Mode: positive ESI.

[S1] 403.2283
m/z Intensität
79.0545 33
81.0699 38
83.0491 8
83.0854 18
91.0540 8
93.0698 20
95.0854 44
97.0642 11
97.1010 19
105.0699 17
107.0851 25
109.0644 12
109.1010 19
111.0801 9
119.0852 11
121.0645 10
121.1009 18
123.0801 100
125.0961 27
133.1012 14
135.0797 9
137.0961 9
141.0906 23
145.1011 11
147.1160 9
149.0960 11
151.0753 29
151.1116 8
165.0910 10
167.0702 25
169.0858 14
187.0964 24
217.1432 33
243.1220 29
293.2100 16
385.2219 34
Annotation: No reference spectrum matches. Formula: undetermined. Small ions: 151.1116 C10H15O+, 149.0960 C10H13O+, 147.1160 C11H15+, 145.1011 C11H13+, 141.0906 C8H13O2+, 137.0961 C9H13O+, 133.1012 C10H13+, 123.0801 C8H11O+, 121.1009 C9H13+, 121.0645 C8H9O+, 119.0852 C9H11+, 109.1010 C8H13+, 107.0851 C8H11+, 105.0699 C8H9+, 97.1010 C7H13+, 95.0854 C7H11+, 93.0698 C7H9+, 91.0540 C7H7+, 83.0854 C6H11+, 83.0491 C5H7O+, 81.0699 C6H9+, 79.0545 C6H7+. Retention time: 236 s.

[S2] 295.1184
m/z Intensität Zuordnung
81.0699 26 C6H9+
93.0697 29 C7H9+
95.0490 18 C6H7O+
95.0853 34 C7H11+
97.0646 23 C6H9O+ loss of C9H10O5
99.0439 27 C5H7O2+ loss of C10H12O4
99.0804 17 C6H11O+ loss of C9H8O5
105.0696 19 C8H9+ loss of C7H10O6
107.0854 27 C8H11+ loss of C7H8O6
109.0647 23 C7H9O+ loss of C8H10O5
111.0802 16 C7H11O+ loss of C8H8O5
119.0854 22 C9H11+ loss of C6H8O6
121.0646 20 C8H9O+ loss of C7H10O5
121.1010 32 C9H13+ loss of C6H6O6
123.0804 23 C8H11O+ loss of C7H8O5
125.0594 54 C7H9O2+ loss of C8H10O4
127.1116 25 C8H15O+ loss of C7H4O5
133.1007 19 C10H13+ loss of C5H6O6
145.1013 19 C11H13+ loss of C4H6O6
147.1168 21 C11H15+ loss of C4H4O6
149.0959 16 C10H13O+ loss of C5H6O5
151.1112 18 C10H15O+ loss of C5H4O5
153.0545 16 C8H9O3+ loss of C7H10O3
155.0699 19 C8H11O3+ loss of C7H8O3
163.1115 29 C11H15O+ loss of C4H4O5
167.0701 52 C9H11O3+ loss of C6H8O3
167.1062 18 C10H15O2+ loss of C5H4O4
179.1064 16 C11H15O2+ loss of C4H4O4
181.1220 21 C11H17O2+ loss of C4H2O4
191.1059 32 C12H15O2+ loss of C3H4O4
209.1169 100 C12H17O3+ loss of C3H2O3
211.0594 16 C10H11O5+ loss of C5H8O
221.1169 48 C13H17O3+ loss of C2H2O3
259.1695 16
277.1791 26
295.1174 38 C15H19O6+ (precursor)
Annotation: Ion formula probably C15H19O6+. Estimated probability 0.72. Retention time: 236 s.

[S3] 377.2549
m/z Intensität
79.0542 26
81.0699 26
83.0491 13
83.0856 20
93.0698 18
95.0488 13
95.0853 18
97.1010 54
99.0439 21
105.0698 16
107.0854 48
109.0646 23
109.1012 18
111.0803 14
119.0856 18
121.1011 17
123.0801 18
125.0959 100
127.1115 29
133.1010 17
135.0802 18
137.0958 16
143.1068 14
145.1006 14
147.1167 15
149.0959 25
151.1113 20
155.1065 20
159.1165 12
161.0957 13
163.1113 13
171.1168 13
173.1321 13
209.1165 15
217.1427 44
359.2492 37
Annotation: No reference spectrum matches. Tentative formulas, best first: C20H33N4O3+ (94% of fragment height). Small ions: 173.1321 C13H17+, 171.1168 C13H15+, 159.1165 C12H15+, 155.1065 C9H15O2+, 149.0959 C10H13O+, 147.1167 C11H15+, 145.1006 C11H13+, 143.1068 C8H15O2+, 137.0958 C9H13O+, 133.1010 C10H13+, 127.1115 C8H15O+, 123.0801 C8H11O+, 121.1011 C9H13+, 119.0856 C9H11+, 111.0803 C7H11O+, 109.1012 C8H13+, 109.0646 C7H9O+, 107.0854 C8H11+, 105.0698 C8H9+, 99.0439 C5H7O2+, 97.1010 C7H13+, 95.0853 C7H11+, 93.0698 C7H9+, 83.0856 C6H11+, 83.0491 C5H7O+, 81.0699 C6H9+, 79.0542 C6H7+. Retention time: 239 s.

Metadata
Study organism: Homo sapiens
MS platform: Q Exactive
Study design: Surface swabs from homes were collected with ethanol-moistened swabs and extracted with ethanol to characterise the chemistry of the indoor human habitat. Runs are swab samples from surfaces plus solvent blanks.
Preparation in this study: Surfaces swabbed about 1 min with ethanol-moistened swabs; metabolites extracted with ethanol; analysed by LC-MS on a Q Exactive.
Extract: ethanol
Setting: house
Material: surface swab
Data set: Homechem LCMS data
Repository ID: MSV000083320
